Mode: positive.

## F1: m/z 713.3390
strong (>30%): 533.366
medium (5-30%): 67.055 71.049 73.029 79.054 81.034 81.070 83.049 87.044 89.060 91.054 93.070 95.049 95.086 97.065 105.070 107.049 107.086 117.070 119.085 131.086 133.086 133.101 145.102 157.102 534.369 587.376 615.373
Small ions: 157.102 C12H13+, 145.102 C11H13+, 131.086 C10H11+, 119.085 C9H11+, 117.070 C9H9+, 107.086 C8H11+, 105.070 C8H9+, 95.086 C7H11+, 93.070 C7H9+, 91.054 C7H7+, 89.060 C4H9O2+, 87.044 C4H7O2+, 81.070 C6H9+, 79.054 C6H7+, 73.029 C3H5O2+, 71.049 C4H7O+, 67.055 C5H7+. Possible markers: 89.060 (polyethylene glycol unit). Tentative formulas, best first: C36H57O10S2+ (100% of fragment height). RT = 5.8 min

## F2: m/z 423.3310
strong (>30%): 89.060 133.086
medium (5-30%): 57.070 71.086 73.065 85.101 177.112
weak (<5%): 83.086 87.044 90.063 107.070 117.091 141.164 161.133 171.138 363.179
Tentatively CCCCCCCCCCOCCOCCOCCOCCOCCOCCO or a related isomer (C22H46O7, [M+H]+). Class: Organooxygen compounds. (p = 0.60). RT = 5.8 min.
Chance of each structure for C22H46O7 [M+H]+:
- CCCCCCCCCCOCCOCCOCCOCCOCCOCCO 60%
- none of these 40%
Annotated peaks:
- m/z 89.060 C4H9O2+
- m/z 85.101 C6H13+
- m/z 83.086 C6H11+
- m/z 73.065 C4H9O+
- m/z 71.086 C5H11+
- m/z 57.070 C4H9+

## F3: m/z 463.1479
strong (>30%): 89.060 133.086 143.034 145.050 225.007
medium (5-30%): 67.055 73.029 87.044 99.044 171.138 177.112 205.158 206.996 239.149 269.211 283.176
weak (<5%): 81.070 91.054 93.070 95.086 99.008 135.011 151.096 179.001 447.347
Tentatively O=C(O)CC(C(=O)OCCOCCOCCOCCOCCOCCO)S(=O)(=O)O or a related isomer (C16H30O13S, [M+H]+). (p = 0.52). RT = 5.8 min.
Chance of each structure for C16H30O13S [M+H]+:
- O=C(O)CC(C(=O)OCCOCCOCCOCCOCCOCCO)S(=O)(=O)O 46%
- O=C(CC(C(=O)O)S(=O)(=O)O)OCCOCCOCCOCCOCCOCCO (in silico) 3%
- none of these 51%
Annotated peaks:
- m/z 283.176 C12H27O7+ (C4H4O6S lost)
- m/z 239.149 C10H23O6+
- m/z 225.007 C6H9O7S+
- m/z 206.996 C6H7O6S+
- m/z 205.158 C14H21O+
- m/z 179.001 C5H7O5S+
- m/z 171.138 C10H19O2+
- m/z 145.050 C6H9O4+
- m/z 143.034 C6H7O4+
- m/z 135.011 C4H7O3S+
- m/z 99.044 C5H7O2+
- m/z 99.008 C4H3O3+
- m/z 89.060 C4H9O2+
- m/z 87.044 C4H7O2+
- m/z 73.029 C3H5O2+
- m/z 67.055 C5H7+

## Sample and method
Acquired on: Q Exactive
Study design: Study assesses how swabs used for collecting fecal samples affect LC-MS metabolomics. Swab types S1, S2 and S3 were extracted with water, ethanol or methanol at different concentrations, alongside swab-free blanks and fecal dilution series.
Run type: blank
Method: C18 RP-UHPLC Q Exactive positive
Dataset: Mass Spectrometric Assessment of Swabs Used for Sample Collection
Keywords: Swab, metabolomics, GNPS, feces
